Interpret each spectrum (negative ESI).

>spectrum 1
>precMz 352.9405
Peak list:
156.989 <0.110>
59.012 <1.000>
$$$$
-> Likely salt cluster ion: C6H12O10PK2-. (p = 0.96).

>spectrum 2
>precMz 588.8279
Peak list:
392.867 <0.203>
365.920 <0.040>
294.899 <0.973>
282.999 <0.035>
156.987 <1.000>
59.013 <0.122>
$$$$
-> Reads as inorganic or metal-containing ion. (p = 0.80).

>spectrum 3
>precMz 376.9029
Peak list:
225.024 <0.146>
141.013 <0.167>
78.919 <0.146> (Br-)
59.014 <1.000> (C2H3O2-)
$$$$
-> Tentative composition C12H11Br2O4-. (p = 0.50).

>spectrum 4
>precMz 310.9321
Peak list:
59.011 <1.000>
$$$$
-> Likely salt cluster ion: C4H10O9PK2-. (p = 0.96).

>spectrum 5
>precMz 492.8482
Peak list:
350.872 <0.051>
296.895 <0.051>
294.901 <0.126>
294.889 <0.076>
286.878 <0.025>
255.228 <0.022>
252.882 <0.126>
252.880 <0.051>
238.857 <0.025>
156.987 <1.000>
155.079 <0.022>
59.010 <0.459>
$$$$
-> Reads as inorganic or metal-containing ion. (p = 0.80).

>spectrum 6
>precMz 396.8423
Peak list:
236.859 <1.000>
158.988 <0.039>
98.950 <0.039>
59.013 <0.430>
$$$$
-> Reads as inorganic or metal-containing ion. (p = 0.80).

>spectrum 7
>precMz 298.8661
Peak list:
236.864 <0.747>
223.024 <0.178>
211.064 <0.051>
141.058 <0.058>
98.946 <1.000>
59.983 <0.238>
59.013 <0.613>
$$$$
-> Reads as inorganic or metal-containing ion. (p = 0.80).

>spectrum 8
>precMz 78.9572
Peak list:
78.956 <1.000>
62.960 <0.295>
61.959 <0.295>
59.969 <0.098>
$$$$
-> Reads as inorganic or metal-containing ion. (p = 0.80).
